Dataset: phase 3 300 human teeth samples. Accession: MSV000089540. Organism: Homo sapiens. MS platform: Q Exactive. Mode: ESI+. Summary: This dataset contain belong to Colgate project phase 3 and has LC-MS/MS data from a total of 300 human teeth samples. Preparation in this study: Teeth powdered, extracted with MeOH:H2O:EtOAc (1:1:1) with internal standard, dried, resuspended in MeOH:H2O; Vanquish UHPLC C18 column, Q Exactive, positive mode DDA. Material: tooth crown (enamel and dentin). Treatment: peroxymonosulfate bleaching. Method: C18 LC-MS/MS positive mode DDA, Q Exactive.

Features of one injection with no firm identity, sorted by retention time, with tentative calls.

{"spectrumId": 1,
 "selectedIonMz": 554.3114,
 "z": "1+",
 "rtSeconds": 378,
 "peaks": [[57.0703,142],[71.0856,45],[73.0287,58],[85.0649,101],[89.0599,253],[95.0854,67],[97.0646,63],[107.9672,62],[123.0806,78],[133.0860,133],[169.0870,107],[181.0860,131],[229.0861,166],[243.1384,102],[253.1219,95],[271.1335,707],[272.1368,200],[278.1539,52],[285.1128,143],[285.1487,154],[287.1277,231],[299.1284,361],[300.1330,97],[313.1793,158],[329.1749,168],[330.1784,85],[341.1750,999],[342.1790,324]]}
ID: Best ion formula, uncertain: C32H44NO7+. Confidence 0.55.
Assigned peaks: 57.0703 C4H9+ | 71.0856 C5H11+ | 73.0287 C3H5O2+ | 85.0649 C5H9O+ | 95.0854 C7H11+ | 97.0646 C6H9O+ | 169.0870 C9H13O3+ | 181.0860 C10H13O3+ | 229.0861 C14H13O3+ | 243.1384 C16H19O2+ | 253.1219 C17H17O2+ | 271.1335 C17H19O3+ | 278.1539 C19H20NO+ | 285.1128 C17H17O4+ | 285.1487 C18H21O3+ | 287.1277 C17H19O4+ | 299.1284 C18H19O4+ | 313.1793 C20H25O3+ | 329.1749 C20H25O4+ | 341.1750 C21H25O4+

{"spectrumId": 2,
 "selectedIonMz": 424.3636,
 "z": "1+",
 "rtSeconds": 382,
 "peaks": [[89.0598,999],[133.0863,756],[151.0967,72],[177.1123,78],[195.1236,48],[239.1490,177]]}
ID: [M+NH4]+ of C22H46O6; probably Laureth-5, CCCCCCCCCCCCOCCOCCOCCOCCOCCO or a near isomer. Class: Organooxygen compounds. Confidence 0.78.
Structure candidates for C22H46O6 [M+NH4]+, most likely first: 49% Laureth-5, CCCCCCCCCCCCOCCOCCOCCOCCOCCO | 17% CCCCCCCCCCC(C)OCCOCCOCCOCCOCCO | 9% CCCCCCCCCC(CC)OCCOCCOCCOCCOCCO | 4% CCCCCCCC(CCCC)OCCOCCOCCOCCOCCO | 21% none of these
Assigned peaks: 151.0967 C6H15O4+ | 195.1236 C8H19O5+ | 239.1490 C10H23O6+

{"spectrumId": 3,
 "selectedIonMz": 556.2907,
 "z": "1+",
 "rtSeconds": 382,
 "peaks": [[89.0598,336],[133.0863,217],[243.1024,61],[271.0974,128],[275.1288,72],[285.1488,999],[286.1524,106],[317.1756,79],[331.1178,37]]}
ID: Fragments with one fitting formula: 133.0863 C6H13O3+, 89.0598 C4H9O2+. Formula: undetermined. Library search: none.

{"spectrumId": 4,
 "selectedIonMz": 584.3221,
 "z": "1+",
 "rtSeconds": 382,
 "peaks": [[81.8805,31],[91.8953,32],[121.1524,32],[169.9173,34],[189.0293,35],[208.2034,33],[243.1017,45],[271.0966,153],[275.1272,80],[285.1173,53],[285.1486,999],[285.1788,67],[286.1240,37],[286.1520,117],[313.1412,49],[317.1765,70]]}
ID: Best ion formula, uncertain: C33H46NO8+. Confidence 0.51.
Assigned peaks: 243.1017 C15H15O3+ | 271.0966 C16H15O4+ | 285.1486 C18H21O3+ | 317.1765 C19H25O4+

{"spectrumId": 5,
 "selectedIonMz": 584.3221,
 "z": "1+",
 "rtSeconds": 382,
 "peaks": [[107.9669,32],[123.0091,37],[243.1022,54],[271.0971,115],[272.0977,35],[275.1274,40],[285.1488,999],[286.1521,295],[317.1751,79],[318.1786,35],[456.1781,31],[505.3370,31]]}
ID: Best ion formula, uncertain: C33H46NO8+. Confidence 0.51.
Assigned peaks: 243.1022 C15H15O3+ | 271.0971 C16H15O4+ | 275.1274 C16H19O4+ | 285.1488 C18H21O3+ | 317.1751 C19H25O4+

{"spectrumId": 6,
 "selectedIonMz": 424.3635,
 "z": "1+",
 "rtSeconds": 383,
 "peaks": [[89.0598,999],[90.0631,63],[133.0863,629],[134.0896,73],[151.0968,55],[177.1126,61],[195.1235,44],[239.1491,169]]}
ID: [M+NH4]+ of C22H46O6; probably Laureth-5, CCCCCCCCCCCCOCCOCCOCCOCCOCCO or a near isomer. Class: Organooxygen compounds. Confidence 0.78.
Structure candidates for C22H46O6 [M+NH4]+, most likely first: 49% Laureth-5, CCCCCCCCCCCCOCCOCCOCCOCCOCCO | 17% CCCCCCCCCCC(C)OCCOCCOCCOCCOCCO | 9% CCCCCCCCCC(CC)OCCOCCOCCOCCOCCO | 4% CCCCCCCC(CCCC)OCCOCCOCCOCCOCCO | 21% none of these
Assigned peaks: 151.0968 C6H15O4+ | 195.1235 C8H19O5+ | 239.1491 C10H23O6+

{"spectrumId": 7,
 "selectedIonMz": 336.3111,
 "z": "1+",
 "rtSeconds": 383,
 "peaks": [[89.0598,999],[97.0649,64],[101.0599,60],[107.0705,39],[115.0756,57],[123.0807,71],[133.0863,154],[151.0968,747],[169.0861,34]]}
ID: [M+NH4]+ of C18H38O4; probably Triethylene Glycol Monododecyl Ether, CCCCCCCCCCCCOCCOCCOCCO or a near isomer. Class: Organooxygen compounds. Confidence 0.76.
Structure candidates for C18H38O4 [M+NH4]+, most likely first: 76% Triethylene Glycol Monododecyl Ether, CCCCCCCCCCCCOCCOCCOCCO | 5% 2-[2-(2-dodecan-2-yloxyethoxy)ethoxy]ethanol, CCCCCCCCCCC(C)OCCOCCOCCO | 4% 2-[2-(2-dodecan-3-yloxyethoxy)ethoxy]ethanol, CCCCCCCCCC(CC)OCCOCCOCCO | 15% none of these
Assigned peaks: 97.0649 C6H9O+ | 101.0599 C5H9O2+ | 115.0756 C6H11O2+ | 151.0968 C6H15O4+

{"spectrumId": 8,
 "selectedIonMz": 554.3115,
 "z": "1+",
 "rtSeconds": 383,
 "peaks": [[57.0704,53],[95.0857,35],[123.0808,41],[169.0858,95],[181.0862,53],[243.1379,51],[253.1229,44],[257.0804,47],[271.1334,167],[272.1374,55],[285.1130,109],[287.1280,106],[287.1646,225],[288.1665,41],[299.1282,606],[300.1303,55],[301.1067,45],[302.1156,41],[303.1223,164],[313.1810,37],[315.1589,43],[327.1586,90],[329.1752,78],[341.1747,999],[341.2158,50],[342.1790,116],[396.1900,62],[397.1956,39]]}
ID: Best ion formula, uncertain: C32H44NO7+. Confidence 0.55.
Assigned peaks: 57.0704 C4H9+ | 169.0858 C9H13O3+ | 181.0862 C10H13O3+ | 243.1379 C16H19O2+ | 253.1229 C17H17O2+ | 271.1334 C17H19O3+ | 285.1130 C17H17O4+ | 287.1280 C17H19O4+ | 287.1646 C18H23O3+ | 299.1282 C18H19O4+ | 301.1067 C17H17O5+ | 303.1223 C17H19O5+ | 315.1589 C19H23O4+ | 327.1586 C20H23O4+ | 329.1752 C20H25O4+ | 341.1747 C21H25O4+
